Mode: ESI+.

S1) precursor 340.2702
95.0496 / 5% <C6H7O+>
99.0445 / 4% <C5H7O2+>
107.0858 / 5% <C8H11+>
109.0651 / 5% <C7H9O+>
111.0807 / 6% <C7H11O+>
117.0912 / 10% <C6H13O2+>
127.1117 / 6% <C8H15O+>
131.1067 / 100% <C7H15O2+>
132.1101 / 9%
135.0804 / 6% <C9H11O+>
137.0596 / 7% <C8H9O2+>
153.0908 / 6% <C9H13O2+>
155.1067 / 5% <C9H15O2+>
175.1331 / 4% <C9H19O3+>
189.1484 / 10%
323.2426 / 22% <C16H35O6+>
Tentative composition C16H38NO6+. This ion alone may not settle the call. Eluted at 3.4 min.

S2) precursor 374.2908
85.0653 / 15% <C5H9O+>
95.0496 / 15% <C6H7O+>
99.0445 / 21% <C5H7O2+>
107.0859 / 22% <C8H11+>
109.1015 / 16% <C8H13+>
111.0443 / 19% <C6H7O2+>
123.0806 / 20% <C8H11O+>
125.0962 / 55% <C8H13O+>
127.1118 / 29% <C8H15O+>
153.0909 / 16% <C9H13O2+>
155.1066 / 33% <C9H15O2+>
169.1222 / 41% <C10H17O2+>
187.0966 / 18% <C9H15O4+>
189.1302 / 19%
193.1587 / 37% <C13H21O+>
211.1691 / 58% <C13H23O2+>
275.2004 / 32% <C18H27O2+>
293.2106 / 80% <C18H29O3+>
294.2142 / 20%
311.2214 / 100% <C18H31O4+>
312.2245 / 27%
374.2896 / 25% <C20H40NO5+ precursor>
Tentative composition C20H40NO5+. This scan alone may not settle the call. Eluted at 3.5 min.

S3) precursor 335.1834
87.0446 / 100% <C4H7O2+>
95.0859 / 4% <C7H11+>
117.0912 / 5% <C6H13O2+>
123.0804 / 5% <C8H11O+>
125.0961 / 5% <C8H13O+>
335.1826 / 98% <C17H28NaO5+ precursor>
Ion C17H28NaO5+, likely [M+Na]+ of C17H28O5; structure open. This scan alone may not settle the call. Eluted at 3.5 min.

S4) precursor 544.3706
81.0705 / 8% <C6H9+>
85.0662 / 7%
87.0446 / 24% <C4H7O2+>
89.0602 / 100% <C4H9O2+>
90.0636 / 6%
95.0497 / 5% <C6H7O+>
99.0444 / 7% <C5H7O2+>
99.0809 / 22% <C6H11O+>
101.0965 / 7% <C6H13O+>
109.0664 / 6%
115.0770 / 6%
117.0913 / 8% <C6H13O2+>
123.0809 / 6% <C8H11O+>
125.0978 / 8%
131.0703 / 7% <C6H11O3+>
133.0860 / 80% <C6H13O3+>
134.0895 / 6%
143.1084 / 6%
157.1224 / 24% <C9H17O2+>
177.1121 / 25% <C8H17O4+>
371.2270 / 15% <C16H35O9+>
447.3466 / 6%
Tentative composition C25H54NO11+. This scan alone may not settle the call. Eluted at 3.5 min.

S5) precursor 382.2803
81.0705 / 6% <C6H9+>
87.0446 / 100% <C4H7O2+>
89.0603 / 12% <C4H9O2+>
93.0703 / 6% <C7H9+>
95.0497 / 7% <C6H7O+>
95.0861 / 8% <C7H11+>
97.0654 / 5% <C6H9O+>
99.0445 / 28% <C5H7O2+>
99.0809 / 8% <C6H11O+>
107.0860 / 6% <C8H11+>
109.0651 / 7% <C7H9O+>
109.1015 / 5% <C8H13+>
115.0758 / 5% <C6H11O2+>
117.0913 / 11% <C6H13O2+>
123.0806 / 8% <C8H11O+>
125.0962 / 6% <C8H13O+>
133.0860 / 11% <C6H13O3+>
137.0962 / 5% <C9H13O+>
157.1244 / 8%
209.1201 / 6%
247.0852 / 9%
337.2237 / 6% <C16H33O7+>
Ion C18H40NO7+, likely [M+NH4]+ of C18H36O7; structure open. This scan alone may not settle the call. Eluted at 3.5 min.

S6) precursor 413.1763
87.0446 / 8% <C4H7O2+>
89.0602 / 11% <C4H9O2+>
95.0496 / 5% <C6H7O+>
95.0860 / 6% <C7H11+>
97.1017 / 6% <C7H13+>
99.0444 / 7% <C5H7O2+>
101.0603 / 6% <C5H9O2+>
107.0858 / 8% <C8H11+>
109.0652 / 5% <C7H9O+>
111.0444 / 7% <C6H7O2+>
123.0442 / 6% <C7H7O2+>
123.0806 / 6% <C8H11O+>
125.0962 / 9% <C8H13O+>
133.0861 / 7% <C6H13O3+>
153.0909 / 6% <C9H13O2+>
187.0968 / 10% <C9H15O4+>
209.1204 / 5%
227.0889 / 27% <C9H16NaO5+>
245.1425 / 5%
263.1279 / 5% <C15H19O4+>
267.1203 / 14% <C12H20NaO5+>
413.1771 / 100% <C18H30NaO9+ precursor>
Ion C18H30NaO9+, likely [M+Na]+ of C18H30O9; structure open. This ion alone may not settle the call. Eluted at 3.5 min.

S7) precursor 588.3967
81.0705 / 9% <C6H9+>
85.0653 / 6% <C5H9O+>
87.0446 / 26% <C4H7O2+>
89.0602 / 100% <C4H9O2+>
95.0506 / 5%
99.0809 / 19% <C6H11O+>
101.0976 / 7%
107.0859 / 6% <C8H11+>
109.0654 / 7% <C7H9O+>
115.0769 / 6%
117.0925 / 8%
123.0805 / 6% <C8H11O+>
125.0965 / 8% <C8H13O+>
129.0925 / 5%
133.0860 / 78% <C6H13O3+>
143.1066 / 8% <C8H15O2+>
157.1244 / 21%
165.0930 / 5%
175.0983 / 5%
177.1123 / 21% <C8H17O4+>
415.2536 / 10% <C18H39O10+>
447.3556 / 5%
Ion C27H58NO12+, likely [M+NH4]+ of C27H54O12; structure open. Eluted at 3.5 min.
Chance of each structure for C27H54O12 [M+NH4]+: CC(C)OCCOCCOCCOCCOCCOCCOCCOCCOCCOCC(=O)OC(C)(C)C: 17%; something else: 83%

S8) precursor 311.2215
81.0705 / 13% <C6H9+>
85.0290 / 16% <C4H5O2+>
93.0703 / 13% <C7H9+>
95.0860 / 17% <C7H11+>
98.9846 / 100%
99.0446 / 19% <C5H7O2+>
99.0809 / 13% <C6H11O+>
105.0702 / 11% <C8H9+>
107.0859 / 19% <C8H11+>
109.0651 / 12% <C7H9O+>
109.1015 / 15% <C8H13+>
123.0805 / 18% <C8H11O+>
125.0962 / 64% <C8H13O+>
127.1118 / 16% <C8H15O+>
135.0806 / 11% <C9H11O+>
149.0961 / 12% <C10H13O+>
151.0389 / 27% <C8H7O3+>
155.1087 / 14%
184.1695 / 12%
193.1587 / 11% <C13H21O+>
209.1171 / 12% <C12H17O3+>
275.2048 / 12%
Ion C18H31O4+, likely [M+H]+ of C18H30O4; structure open. Eluted at 3.5 min.

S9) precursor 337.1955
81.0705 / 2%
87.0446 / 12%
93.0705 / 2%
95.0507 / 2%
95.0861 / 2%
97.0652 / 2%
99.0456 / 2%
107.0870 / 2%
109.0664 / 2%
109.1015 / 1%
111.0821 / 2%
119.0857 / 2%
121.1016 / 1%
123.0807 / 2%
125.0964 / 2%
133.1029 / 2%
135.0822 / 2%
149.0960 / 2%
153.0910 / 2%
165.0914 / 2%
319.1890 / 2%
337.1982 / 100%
Small ions: 125.0964 C8H13O+, 123.0807 C8H11O+, 121.1016 C9H13+, 119.0857 C9H11+, 109.1015 C8H13+, 97.0652 C6H9O+, 95.0861 C7H11+, 93.0705 C7H9+, 87.0446 C4H7O2+, 81.0705 C6H9+. Eluted at 3.5 min.

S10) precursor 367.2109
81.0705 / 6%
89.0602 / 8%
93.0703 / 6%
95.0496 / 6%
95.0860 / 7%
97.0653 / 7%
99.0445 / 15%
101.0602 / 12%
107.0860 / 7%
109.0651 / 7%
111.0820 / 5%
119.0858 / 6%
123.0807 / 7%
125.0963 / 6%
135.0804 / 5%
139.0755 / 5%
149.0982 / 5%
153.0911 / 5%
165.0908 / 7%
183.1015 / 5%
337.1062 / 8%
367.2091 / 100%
Small ions: 135.0804 C9H11O+, 125.0963 C8H13O+, 123.0807 C8H11O+, 119.0858 C9H11+, 109.0651 C7H9O+, 107.0860 C8H11+, 101.0602 C5H9O2+, 99.0445 C5H7O2+, 97.0653 C6H9O+, 95.0860 C7H11+, 95.0496 C6H7O+, 93.0703 C7H9+, 89.0602 C4H9O2+, 81.0705 C6H9+. Commonly read as 89.0602 (polyethylene glycol unit), though other structures fit. Eluted at 3.5 min.

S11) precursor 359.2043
85.0653 / 4% <C5H9O+>
93.0703 / 7% <C7H9+>
95.0860 / 5% <C7H11+>
99.0444 / 7% <C5H7O2+>
109.0651 / 5% <C7H9O+>
123.0805 / 7% <C8H11O+>
125.0962 / 7% <C8H13O+>
133.1013 / 8% <C10H13+>
151.1117 / 11% <C10H15O+>
167.0703 / 4% <C9H11O3+>
169.1222 / 12% <C10H17O2+>
175.1116 / 5%
177.0883 / 100% <C7H9N6+>
178.0922 / 8%
207.0988 / 38%
208.1024 / 5%
233.1535 / 10% <C13H19N3O+•>
251.1639 / 48% <C13H21N3O2+•>
252.1674 / 5%
283.1507 / 4% <C11H19N6O3+>
313.1985 / 4% <C13H25N6O3+>
359.2045 / 26% <C14H27N6O5+ precursor>
Tentative composition C14H27N6O5+. This ion alone may not settle the call. Eluted at 3.5 min.

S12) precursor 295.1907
81.0705 / 32% <C6H9+>
93.0703 / 20% <C7H9+>
95.0859 / 100% <C7H11+>
99.0444 / 19% <C5H7O2+>
99.0808 / 28% <C6H11O+>
107.0859 / 18% <C8H11+>
109.0651 / 17% <C7H9O+>
109.1014 / 29% <C8H13+>
121.1014 / 20% <C9H13+>
123.0806 / 17% <C8H11O+>
125.0598 / 22% <C7H9O2+>
127.1118 / 17% <C8H15O+>
131.0492 / 19% <C9H7O+>
133.1011 / 17% <C10H13+>
135.1168 / 18% <C10H15+>
149.1325 / 22% <C11H17+>
205.1950 / 19% <C15H25+>
209.1170 / 58% <C12H17O3+>
211.0752 / 32%
237.0909 / 49%
250.2164 / 33%
279.1371 / 35%
Ion C17H27O4+, likely [M+H]+ of C17H26O4; structure open. Eluted at 3.6 min.

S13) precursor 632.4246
81.0347 / 7%
81.0705 / 10% <C6H9+>
83.0504 / 6%
87.0446 / 28% <C4H7O2+>
89.0602 / 100% <C4H9O2+>
95.0503 / 7%
97.0661 / 6%
99.0809 / 18% <C6H11O+>
101.0966 / 8% <C6H13O+>
105.0714 / 6%
107.0871 / 6%
109.0663 / 7%
115.0769 / 6%
117.0928 / 8%
131.0722 / 6%
131.0871 / 6%
133.0860 / 76% <C6H13O3+>
134.0909 / 6%
157.1245 / 19%
177.1120 / 22% <C8H17O4+>
181.0495 / 31% <C9H9O4+>
459.2825 / 8% <C20H43O11+>
Tentative composition C29H62NO13+. This scan alone may not settle the call. Eluted at 3.6 min.

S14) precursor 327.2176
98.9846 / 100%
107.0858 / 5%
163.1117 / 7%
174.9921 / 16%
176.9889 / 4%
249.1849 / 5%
Tentative composition C18H31O5+. This scan alone may not settle the call. Much of the strong signal is not assigned to this ion. Eluted at 3.6 min.

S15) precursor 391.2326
83.0861 / 29% <C6H11+>
97.1016 / 17% <C7H13+>
107.0859 / 10% <C8H11+>
111.0807 / 16% <C7H11O+>
125.0962 / 25% <C8H13O+>
149.0233 / 100% <C8H5O3+>
150.0268 / 10%
157.0860 / 9% <C8H13O3+>
167.0339 / 11% <C8H7O4+>
175.0966 / 26% <C8H15O4+>
177.0883 / 47%
189.1122 / 15% <C9H17O4+>
203.1275 / 11% <C10H19O4+>
207.0988 / 32%
213.1116 / 11% <C11H17O4+>
217.1431 / 19% <C11H21O4+>
227.1276 / 9% <C12H19O4+>
231.1222 / 17% <C11H19O5+>
245.1379 / 18% <C12H21O5+>
283.1509 / 11%
355.2117 / 9% <C19H31O6+>
373.2225 / 26% <C19H33O7+>
Tentative composition C19H35O8+. Eluted at 3.6 min.

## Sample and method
Listed for the study as a whole: Homo sapiens, environmental samples
Instrument: Orbitrap (Q-Exactive)
Preparation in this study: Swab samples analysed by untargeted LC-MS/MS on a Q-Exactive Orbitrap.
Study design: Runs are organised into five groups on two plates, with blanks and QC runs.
This injection: material: swab
